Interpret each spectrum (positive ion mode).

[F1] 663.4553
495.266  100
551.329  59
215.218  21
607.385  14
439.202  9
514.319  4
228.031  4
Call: [M+H]+ of C42H63O4P; probably Tris(2,4-di-tert-butylphenyl)phosphate, CC(C)(C)c1ccc(OP(=O)(Oc2ccc(C(C)(C)C)cc2C(C)(C)C)Oc2ccc(C(C)(C)C)cc2C(C)(C)C)c(C(C)(C)C)c1 or a near isomer. Class: Organic phosphoric acids and derivatives. Confidence 0.75. Retention 119 s.
Peaks:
  551.329 C34H48O4P+
  495.266 C30H40O4P+
  439.202 C26H32O4P+
Candidates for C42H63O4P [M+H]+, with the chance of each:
  Tris(2,4-di-tert-butylphenyl)phosphate, CC(C)(C)c1ccc(OP(=O)(Oc2ccc(C(C)(C)C)cc2C(C)(C)C)Oc2ccc(C(C)(C)C)cc2C(C)(C)C)c(C(C)(C)C)c1 (45%)
  tris(3,5-ditert-butylphenyl) phosphate, CC(C)(C)c1cc(OP(=O)(Oc2cc(C(C)(C)C)cc(C(C)(C)C)c2)Oc2cc(C(C)(C)C)cc(C(C)(C)C)c2)cc(C(C)(C)C)c1 (4%)
  not listed (51%)

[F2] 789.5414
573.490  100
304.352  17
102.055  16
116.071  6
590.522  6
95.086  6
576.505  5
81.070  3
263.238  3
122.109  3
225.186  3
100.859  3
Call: Small ions: 116.071 C5H10NO2+, 102.055 C4H8NO2+, 95.086 C7H11+. Retention 114 s.

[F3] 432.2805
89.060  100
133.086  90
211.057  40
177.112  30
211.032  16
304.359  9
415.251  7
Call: Likely Nonaethylene glycol, OCCOCCOCCOCCOCCOCCOCCOCCOCCO (C18H38O10, [M+NH4]+). Class: Organooxygen compounds. Confidence 0.85. Retention 127 s.
Peaks:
  177.112 C8H17O4+ from *CCOCCOCCOCCO
  133.086 C6H13O3+ from *CCOCCOCCO
  89.060 C4H9O2+ from *CCOCCO
Candidates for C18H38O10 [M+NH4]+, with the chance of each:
  Nonaethylene glycol, OCCOCCOCCOCCOCCOCCOCCOCCOCCO (85%)
  not listed (15%)

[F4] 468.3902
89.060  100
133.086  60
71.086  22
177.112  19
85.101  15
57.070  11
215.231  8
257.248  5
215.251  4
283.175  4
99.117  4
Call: Tentatively Hexaethylene glycol monododecyl ether, CCCCCCCCCCCCOCCOCCOCCOCCOCCOCCO or a related isomer (C24H50O7, [M+NH4]+). Class: Organooxygen compounds. Confidence 0.55. Retention 140 s.
Peaks:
  257.248 C16H33O2+
  85.101 C6H13+
  71.086 C5H11+
  57.070 C4H9+
Candidates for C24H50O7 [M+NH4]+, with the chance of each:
  Hexaethylene glycol monododecyl ether, CCCCCCCCCCCCOCCOCCOCCOCCOCCOCCO (55%)
  not listed (45%)

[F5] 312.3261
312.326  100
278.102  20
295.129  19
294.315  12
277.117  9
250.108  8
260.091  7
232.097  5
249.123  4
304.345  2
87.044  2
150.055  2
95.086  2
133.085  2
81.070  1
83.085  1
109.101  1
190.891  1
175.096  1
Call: Mass differences fit H2O to 294.315. Small ions: 109.101 C8H13+, 95.086 C7H11+, 87.044 C4H7O2+, 83.085 C6H11+, 81.070 C6H9+. Retention 135 s.

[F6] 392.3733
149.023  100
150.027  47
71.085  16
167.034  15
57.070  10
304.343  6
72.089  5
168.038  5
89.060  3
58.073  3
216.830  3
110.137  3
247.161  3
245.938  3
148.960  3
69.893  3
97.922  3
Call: Ion formula probably C22H50NO4+. The call may need more than this one scan. Retention 135 s.

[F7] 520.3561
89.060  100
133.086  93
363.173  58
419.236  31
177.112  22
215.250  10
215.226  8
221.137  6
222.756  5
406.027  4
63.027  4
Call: Ion formula probably C30H51NO4P+. Retention 142 s.

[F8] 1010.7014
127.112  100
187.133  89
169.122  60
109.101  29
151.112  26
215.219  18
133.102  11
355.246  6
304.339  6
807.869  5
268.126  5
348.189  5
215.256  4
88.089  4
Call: Small ions: 169.122 C10H17O2+, 151.112 C10H15O+, 133.102 C10H13+, 127.112 C8H15O+, 109.101 C8H13+. Retention 133 s.

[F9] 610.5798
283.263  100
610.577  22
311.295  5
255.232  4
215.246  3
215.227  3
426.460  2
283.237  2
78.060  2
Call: Ion formula probably C38H76NO4+. Confidence 0.82. Retention 140 s.
Peaks:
  610.577 precursor
  311.295 C20H39O2+
  283.263 C18H35O2+
  255.232 C16H31O2+
Candidates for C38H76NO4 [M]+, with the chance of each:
  bis(2-hexadecanoyloxyethyl)-dimethylazanium, CCCCCCCCCCCCCCCC(=O)OCC[N+](C)(C)CCOC(=O)CCCCCCCCCCCCCCC (36%)
  not listed (64%)

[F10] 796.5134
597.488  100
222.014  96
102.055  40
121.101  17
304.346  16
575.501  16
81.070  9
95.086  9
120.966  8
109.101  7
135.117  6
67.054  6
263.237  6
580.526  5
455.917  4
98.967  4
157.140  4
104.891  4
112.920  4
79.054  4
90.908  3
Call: A weak lead: PS 35:2, C41H76NO10P, [M+Na]+. This ion alone may not settle the call. Confidence 0.66. Retention 115 s.
Peaks:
  580.526 C34H71NNaO4+
  263.237 C18H31O+
  222.014 C4H10NNaO6P+
  135.117 C10H15+
  121.101 C9H13+
  109.101 C8H13+
  102.055 C4H8NO2+
  95.086 C7H11+
  81.070 C6H9+
  67.054 C5H7+

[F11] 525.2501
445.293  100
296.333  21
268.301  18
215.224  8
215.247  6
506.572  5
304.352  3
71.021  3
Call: Tentatively C12-alkyl-5-ethoxy-sulfate, CCCCCCCCCCCCOCCOCCOCCOCCOCCOS(=O)(=O)O or a related isomer (C22H46O9S, [M+K]+). This ion alone may not settle the call. Confidence 0.56. Retention 136 s.
Peaks:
  445.293 C22H46KO6+ loss of SO3

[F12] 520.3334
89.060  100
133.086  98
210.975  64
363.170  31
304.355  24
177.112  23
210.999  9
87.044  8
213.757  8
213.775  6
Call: Likely undecaethylene glycol, OCCOCCOCCOCCOCCOCCOCCOCCOCCOCCOCCO (C22H46O12, [M+NH4]+). Class: Organooxygen compounds. Confidence 0.84. Retention 141 s.
Peaks:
  177.112 C8H17O4+ from *CCOCCOCCOCCO
  133.086 C6H13O3+ from *CCOCCOCCO
  89.060 C4H9O2+ from *CCOCCO
  87.044 C4H7O2+
Candidates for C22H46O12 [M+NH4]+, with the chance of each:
  undecaethylene glycol, OCCOCCOCCOCCOCCOCCOCCOCCOCCOCCOCCO (84%)
  not listed (16%)

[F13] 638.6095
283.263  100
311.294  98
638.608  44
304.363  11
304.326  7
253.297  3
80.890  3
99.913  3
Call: Ion formula probably C40H80NO4+. Confidence 0.74. Retention 138 s.
Peaks:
  638.608 precursor
  311.294 C20H39O2+
  283.263 C18H35O2+

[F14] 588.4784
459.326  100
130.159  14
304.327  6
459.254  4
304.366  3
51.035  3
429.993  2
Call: Ranked ion formulas (unconfirmed): C40H62NO2+ (53% of fragment height). If C40H62NO2+: main product ions: 459.326 C32H43O2+, 130.159 C8H20N+. Retention 130 s.

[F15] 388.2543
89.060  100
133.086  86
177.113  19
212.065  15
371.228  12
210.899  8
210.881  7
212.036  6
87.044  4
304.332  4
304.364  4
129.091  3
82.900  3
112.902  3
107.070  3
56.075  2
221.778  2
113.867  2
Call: Likely Octaethylene glycol, OCCOCCOCCOCCOCCOCCOCCOCCO (C16H34O9, [M+NH4]+). Class: Organooxygen compounds. Confidence 0.89. Retention 121 s.
Peaks:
  371.228 C16H35O9+ loss of NH3
  177.113 C8H17O4+ from *CCOCCOCCOCCO
  133.086 C6H13O3+ from *CCOCCOCCO
  89.060 C4H9O2+ from *CCOCCO
  87.044 C4H7O2+
Candidates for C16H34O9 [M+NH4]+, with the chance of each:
  Octaethylene glycol, OCCOCCOCCOCCOCCOCCOCCOCCO (89%)
  not listed (11%)

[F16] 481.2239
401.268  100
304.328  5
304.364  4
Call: Tentatively CCCCCCCCCCCCOCCOCCOCCOCCOS(=O)(=O)O or a related isomer (C20H42O8S, [M+K]+). This ion alone may not settle the call. Confidence 0.54. Retention 132 s.
Peaks:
  401.268 C20H42KO5+ loss of SO3

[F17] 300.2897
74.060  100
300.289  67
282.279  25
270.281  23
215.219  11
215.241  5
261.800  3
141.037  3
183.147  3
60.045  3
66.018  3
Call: Mass differences fit H2O to 282.279. Ranked ion formulas (unconfirmed): C18H38NO2+ (49% of fragment height). If right, neutral C18H37NO2, [M+H]+. If C18H38NO2+: assigned ions: 282.279 C18H36NO+, 74.060 C3H8NO+. Retention 138 s.

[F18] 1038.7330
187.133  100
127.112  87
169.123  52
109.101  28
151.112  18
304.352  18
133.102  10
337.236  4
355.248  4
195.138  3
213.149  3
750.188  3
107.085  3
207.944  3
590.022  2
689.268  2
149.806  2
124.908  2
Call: Small ions: 169.123 C10H17O2+, 151.112 C10H15O+, 133.102 C10H13+, 127.112 C8H15O+, 109.101 C8H13+. Retention 133 s.

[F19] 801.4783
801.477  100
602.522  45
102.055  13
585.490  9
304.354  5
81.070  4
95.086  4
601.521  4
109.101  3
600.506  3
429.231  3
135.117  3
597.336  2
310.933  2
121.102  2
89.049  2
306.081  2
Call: Small ions: 135.117 C10H15+, 121.102 C9H13+, 109.101 C8H13+, 102.055 C4H8NO2+, 95.086 C7H11+, 81.070 C6H9+. Retention 115 s.

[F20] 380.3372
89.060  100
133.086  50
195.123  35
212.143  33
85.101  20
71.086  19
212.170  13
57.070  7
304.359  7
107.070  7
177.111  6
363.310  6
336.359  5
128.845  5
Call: [M+NH4]+ of C20H42O5; probably 3,6,9,12-Tetraoxatetracosan-1-ol, CCCCCCCCCCCCOCCOCCOCCOCCO or a near isomer. Class: Organooxygen compounds. Confidence 0.78. Retention 127 s.
Peaks:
  363.310 C20H43O5+ loss of NH3
  195.123 C8H19O5+
  107.070 C4H11O3+
  85.101 C6H13+
  71.086 C5H11+
  57.070 C4H9+
Candidates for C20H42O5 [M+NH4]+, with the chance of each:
  3,6,9,12-Tetraoxatetracosan-1-ol, CCCCCCCCCCCCOCCOCCOCCOCCO (78%)
  2-[2-[2-[2-(5-methylundecoxy)ethoxy]ethoxy]ethoxy]ethanol, CCCCCCC(C)CCCCOCCOCCOCCOCCO (5%)
  not listed (17%)

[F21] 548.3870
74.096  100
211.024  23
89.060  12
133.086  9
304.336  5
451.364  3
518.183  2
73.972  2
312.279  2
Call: Small ions: 133.086 C6H13O3+, 89.060 C4H9O2+, 74.096 C4H12N+. Retention 143 s.

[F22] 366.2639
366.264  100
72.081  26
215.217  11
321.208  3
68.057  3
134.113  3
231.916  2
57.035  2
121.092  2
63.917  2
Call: Ion formula probably C21H36NO4+. Confidence 0.68. Retention 114 s.
Peaks:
  366.264 precursor
  72.081 C4H10N+
Candidates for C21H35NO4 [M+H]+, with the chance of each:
  CCCCCOCc1cc(C(=O)CC)ccc1OCC(O)CNC(C)C (12%)
  not listed (88%)

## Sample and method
Organism: Komagataella phaffii
Mass spectrometer: Q Exactive HF
Study design: Lipidomics of the yeast Komagataella phaffii was used as a benchmark material to validate lipid class quantification. Six replicate data-dependent runs were acquired with two-dimensional HILIC and reverse-phase LC-MS/MS in positive ion mode. There are no experimental groups to compare.
Method: 2D HILIC-RP LC-MS/MS, positive mode, Q Exactive HF, data-dependent
Material: yeast cells lipid extract
Study: Komagataella phaffii lipids 2D RP HILIC
